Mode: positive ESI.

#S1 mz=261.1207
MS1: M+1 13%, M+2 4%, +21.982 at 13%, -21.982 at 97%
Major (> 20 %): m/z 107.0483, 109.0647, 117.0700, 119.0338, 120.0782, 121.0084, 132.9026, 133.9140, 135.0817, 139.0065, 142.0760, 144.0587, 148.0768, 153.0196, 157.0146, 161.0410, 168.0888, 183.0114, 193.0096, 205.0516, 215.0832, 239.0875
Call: The ion is C12H18N2NaO3+. This ion alone may not settle the call. Much of the strong signal is not assigned to this ion. It comes off at 4.1 min. CE 15.

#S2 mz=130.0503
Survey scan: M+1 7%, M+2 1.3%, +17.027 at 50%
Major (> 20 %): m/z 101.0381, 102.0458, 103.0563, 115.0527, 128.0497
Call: Best ion formula, uncertain: C5H8NO3+. May be an in-source fragment. It comes off at 4.2 min. CE 15.

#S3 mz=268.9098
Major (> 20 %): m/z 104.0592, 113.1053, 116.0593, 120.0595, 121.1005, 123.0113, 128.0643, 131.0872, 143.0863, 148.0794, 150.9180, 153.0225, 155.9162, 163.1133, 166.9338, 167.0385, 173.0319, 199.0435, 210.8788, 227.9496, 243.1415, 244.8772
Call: No formula scored well. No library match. The spectrum may be mixed. It comes off at 3.9 min. CE 15.

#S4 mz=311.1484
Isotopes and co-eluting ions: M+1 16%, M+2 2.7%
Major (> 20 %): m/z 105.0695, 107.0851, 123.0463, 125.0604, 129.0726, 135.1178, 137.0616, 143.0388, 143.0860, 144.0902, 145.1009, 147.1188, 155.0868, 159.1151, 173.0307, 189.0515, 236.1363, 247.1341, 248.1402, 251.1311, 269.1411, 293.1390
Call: Best ion formula, uncertain: C16H23O6+. It comes off at 4.2 min. CE 15.

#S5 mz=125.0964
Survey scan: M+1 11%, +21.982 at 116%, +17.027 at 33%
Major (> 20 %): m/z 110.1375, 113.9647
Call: Best ion formula, uncertain: C8H13O+. May be an in-source fragment. Much of the strong signal is not assigned to this ion. It comes off at 4.3 min. CE 15.

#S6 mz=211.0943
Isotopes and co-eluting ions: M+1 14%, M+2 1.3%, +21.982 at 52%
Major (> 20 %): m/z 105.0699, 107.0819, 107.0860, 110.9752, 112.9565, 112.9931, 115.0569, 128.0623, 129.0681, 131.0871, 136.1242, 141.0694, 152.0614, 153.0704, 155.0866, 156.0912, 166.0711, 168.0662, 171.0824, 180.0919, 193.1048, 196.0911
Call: No formula scored well. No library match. It comes off at 4.2 min. CE 15.

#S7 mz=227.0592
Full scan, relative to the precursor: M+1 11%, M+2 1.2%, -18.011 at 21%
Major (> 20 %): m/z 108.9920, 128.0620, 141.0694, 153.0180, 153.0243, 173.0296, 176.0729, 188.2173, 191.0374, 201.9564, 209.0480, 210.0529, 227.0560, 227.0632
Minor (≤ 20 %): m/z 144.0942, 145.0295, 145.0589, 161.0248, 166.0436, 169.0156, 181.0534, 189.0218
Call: Best ion formula, uncertain: C8H11N4O2S+. A better scan would help confirm this. It comes off at 4.1 min. CE 15.

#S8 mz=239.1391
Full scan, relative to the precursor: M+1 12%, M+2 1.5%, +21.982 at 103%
Major (> 20 %): m/z 134.0970 [C9H12N+]
Minor (≤ 20 %): m/z 105.0580, 105.0694, 106.0637, 106.0762, 109.0675, 113.9770, 115.0545 [C9H7+], 116.0082, 118.0672, 127.0551, 130.0876, 135.1002, 139.0061, 139.0570, 143.0809, 153.0730, 169.8701, 175.9867, 181.0550, 213.0204, 221.0300
Call: Ion C12H19N2O3+, likely [M+H]+ of C12H18N2O3; structure open. A better scan would help confirm this. It comes off at 4.1 min. CE 15.

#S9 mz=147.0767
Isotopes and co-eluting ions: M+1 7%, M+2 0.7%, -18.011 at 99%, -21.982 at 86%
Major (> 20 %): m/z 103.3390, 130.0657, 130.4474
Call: Best ion formula, uncertain: C5H11N2O3+. May be an in-source fragment. Much of the strong signal is not assigned to this ion. It comes off at 4.3 min. CE 15.

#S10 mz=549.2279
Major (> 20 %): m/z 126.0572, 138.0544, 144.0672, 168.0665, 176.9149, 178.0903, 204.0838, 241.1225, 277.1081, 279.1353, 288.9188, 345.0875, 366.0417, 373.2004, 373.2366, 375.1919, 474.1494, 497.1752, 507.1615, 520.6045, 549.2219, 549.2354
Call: Best ion formula, uncertain: C26H38NaO11+. A better scan would help confirm this. It comes off at 3.9 min. CE 15.

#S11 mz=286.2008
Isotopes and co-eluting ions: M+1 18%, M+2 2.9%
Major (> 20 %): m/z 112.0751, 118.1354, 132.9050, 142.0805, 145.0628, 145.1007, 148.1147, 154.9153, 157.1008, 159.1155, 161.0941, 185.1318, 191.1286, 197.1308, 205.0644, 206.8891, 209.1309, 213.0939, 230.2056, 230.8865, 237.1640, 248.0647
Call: Fragments with one fitting formula: 118.1354 C5H16N3+. No formula scored well. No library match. It comes off at 4.2 min. CE 15.

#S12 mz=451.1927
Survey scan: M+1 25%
Major (> 20 %): m/z 275.1617 [C15H24NaO3+], 278.1748
Minor (≤ 20 %): m/z 113.0811, 131.0495 [C9H7O+], 137.0255, 155.0676 [C6H12NaO3+], 168.1402, 170.0626, 187.1103, 201.1636 [C15H21+], 229.0534, 237.0795, 271.0482, 276.1612, 278.1406, 279.1575, 279.1782, 288.1086, 317.1116, 368.0613, 372.4307, 451.1866
Call: Best ion formula, uncertain: C21H32NaO9+. The call may need more than this one scan. It comes off at 4.0 min. CE 15.

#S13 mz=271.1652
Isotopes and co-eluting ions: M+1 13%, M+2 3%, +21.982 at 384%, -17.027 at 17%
Major (> 20 %): m/z 130.0507 [C5H8NO3+]
Minor (≤ 20 %): m/z 102.0578, 107.0863 [C8H11+], 119.0531, 125.0964 [C8H13O+], 128.0632, 129.0655 [C5H9N2O2+], 131.0527, 134.9184, 142.1217 [C8H16NO+], 147.0763 [C5H11N2O3+], 148.0827, 155.0871, 156.0844, 156.9966, 163.9675, 166.0859 [C9H12NO2+], 167.0812 [C8H11N2O2+], 191.0394, 191.0776, 215.0760, 239.1790
Call: Ion C13H23N2O4+, likely [M+H]+ of C13H22N2O4; structure open. Class: Carboxylic acids and derivatives. It comes off at 4.1 min. CE 15.

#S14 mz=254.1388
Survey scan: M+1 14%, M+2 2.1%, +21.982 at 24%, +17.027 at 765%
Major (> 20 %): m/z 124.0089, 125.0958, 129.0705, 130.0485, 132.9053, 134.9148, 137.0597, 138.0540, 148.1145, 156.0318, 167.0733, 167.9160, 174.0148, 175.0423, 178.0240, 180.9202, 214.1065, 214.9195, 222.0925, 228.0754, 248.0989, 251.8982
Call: Best ion formula, uncertain: C13H20NO4+. This ion alone may not settle the call. Much of the strong signal is not assigned to this ion. It comes off at 4.3 min. CE 15.

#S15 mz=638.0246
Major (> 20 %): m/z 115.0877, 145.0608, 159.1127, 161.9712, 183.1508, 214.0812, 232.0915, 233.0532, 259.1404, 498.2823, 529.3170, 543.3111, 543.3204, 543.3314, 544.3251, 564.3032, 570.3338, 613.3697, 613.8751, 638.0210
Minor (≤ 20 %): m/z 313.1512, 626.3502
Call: Fragments with one fitting formula: 115.0877 C5H11N2O+. No formula scored well. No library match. The spectrum may be mixed. It comes off at 4.0 min. CE 15.

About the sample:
MS platform: Waters SYNAPT G2-S
